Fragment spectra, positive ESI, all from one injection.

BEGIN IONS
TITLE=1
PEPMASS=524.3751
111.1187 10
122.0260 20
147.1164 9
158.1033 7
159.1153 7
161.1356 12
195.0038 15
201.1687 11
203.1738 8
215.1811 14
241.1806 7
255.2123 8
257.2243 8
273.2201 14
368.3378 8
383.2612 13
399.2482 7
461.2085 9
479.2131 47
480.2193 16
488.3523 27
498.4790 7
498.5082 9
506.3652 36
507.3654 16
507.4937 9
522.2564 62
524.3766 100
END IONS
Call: Losses from the precursor: 2 H2O to 488.3523. Low-mass fragments fit 159.1153 C12H15+, 147.1164 C11H15+. Retention time: 7.8 min.

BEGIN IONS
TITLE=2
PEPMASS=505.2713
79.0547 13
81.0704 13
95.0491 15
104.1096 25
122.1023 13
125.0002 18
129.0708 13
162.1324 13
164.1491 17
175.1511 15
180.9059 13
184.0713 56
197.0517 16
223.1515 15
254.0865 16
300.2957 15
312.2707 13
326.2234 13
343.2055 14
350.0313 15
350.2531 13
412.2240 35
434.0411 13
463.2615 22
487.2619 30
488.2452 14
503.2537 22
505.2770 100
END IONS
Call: Low-mass fragments fit 95.0491 C6H7O+. Ranked ion formulas (unconfirmed): C27H41N2O5S+, score 0.45. Retention time: 7.9 min.

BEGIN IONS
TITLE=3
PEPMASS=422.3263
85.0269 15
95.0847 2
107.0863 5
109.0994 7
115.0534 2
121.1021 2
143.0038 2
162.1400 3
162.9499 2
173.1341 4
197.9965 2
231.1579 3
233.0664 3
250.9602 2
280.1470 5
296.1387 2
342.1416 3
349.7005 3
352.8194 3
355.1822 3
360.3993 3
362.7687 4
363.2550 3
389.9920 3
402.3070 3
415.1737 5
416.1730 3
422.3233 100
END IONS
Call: Ion formula C25H44NO4+; adduct and structure open. This scan alone may not settle the call. Retention time: 8.1 min.

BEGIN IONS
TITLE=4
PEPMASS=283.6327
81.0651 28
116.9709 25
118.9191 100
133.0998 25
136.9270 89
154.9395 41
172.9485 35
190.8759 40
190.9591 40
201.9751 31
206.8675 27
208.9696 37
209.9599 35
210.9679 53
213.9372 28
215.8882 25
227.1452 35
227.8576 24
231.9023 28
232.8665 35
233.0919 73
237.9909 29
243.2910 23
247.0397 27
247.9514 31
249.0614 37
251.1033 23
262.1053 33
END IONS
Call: Likely inorganic or metal-containing ion. Confidence 0.65. Retention time: 8.3 min.

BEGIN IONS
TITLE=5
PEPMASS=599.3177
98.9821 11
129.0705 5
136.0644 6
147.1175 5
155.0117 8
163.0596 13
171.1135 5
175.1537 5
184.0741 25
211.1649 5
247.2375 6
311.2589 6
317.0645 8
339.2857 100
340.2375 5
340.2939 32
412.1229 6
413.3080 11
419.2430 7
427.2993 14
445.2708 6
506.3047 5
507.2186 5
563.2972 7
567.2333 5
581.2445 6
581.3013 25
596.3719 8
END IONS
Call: Ion formula C27H52O12P+; adduct and structure open. This scan alone may not settle the call. Retention time: 8.7 min.

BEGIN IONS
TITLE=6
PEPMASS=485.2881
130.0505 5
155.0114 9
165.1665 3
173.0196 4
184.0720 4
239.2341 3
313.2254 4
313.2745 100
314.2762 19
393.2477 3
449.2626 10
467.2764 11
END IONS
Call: Ion formula C22H46O9P+; adduct and structure open. This scan alone may not settle the call. Retention time: 8.9 min.

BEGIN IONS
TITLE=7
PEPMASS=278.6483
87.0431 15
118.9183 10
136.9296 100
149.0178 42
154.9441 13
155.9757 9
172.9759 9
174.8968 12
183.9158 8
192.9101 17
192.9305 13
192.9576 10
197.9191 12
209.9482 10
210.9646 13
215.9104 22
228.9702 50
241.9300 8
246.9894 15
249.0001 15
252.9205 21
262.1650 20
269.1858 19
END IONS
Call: Likely inorganic or metal-containing ion. Confidence 0.65. Retention time: 9.1 min.

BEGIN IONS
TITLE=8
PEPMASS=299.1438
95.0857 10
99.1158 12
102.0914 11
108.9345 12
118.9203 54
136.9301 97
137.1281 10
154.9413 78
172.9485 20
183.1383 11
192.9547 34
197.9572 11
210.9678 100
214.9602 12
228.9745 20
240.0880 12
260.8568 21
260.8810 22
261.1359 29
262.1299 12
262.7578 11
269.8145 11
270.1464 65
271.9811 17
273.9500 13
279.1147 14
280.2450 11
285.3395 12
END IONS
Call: Low-mass fragments fit 102.0914 C5H12NO+, 99.1158 C7H15+, 95.0857 C7H11+. Retention time: 9.1 min.

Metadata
Source: Mus musculus
Acquired on: Bruker impact HD (Q-TOF)
Study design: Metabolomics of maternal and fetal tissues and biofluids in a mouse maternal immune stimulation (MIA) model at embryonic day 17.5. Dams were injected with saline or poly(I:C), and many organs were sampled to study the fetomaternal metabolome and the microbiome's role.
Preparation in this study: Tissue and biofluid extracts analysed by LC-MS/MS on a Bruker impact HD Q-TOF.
This injection: time: embryonic day 17.5
Project: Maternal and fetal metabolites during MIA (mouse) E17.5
Tags: Microbiome, pregnancy, fetomaternal
Accession: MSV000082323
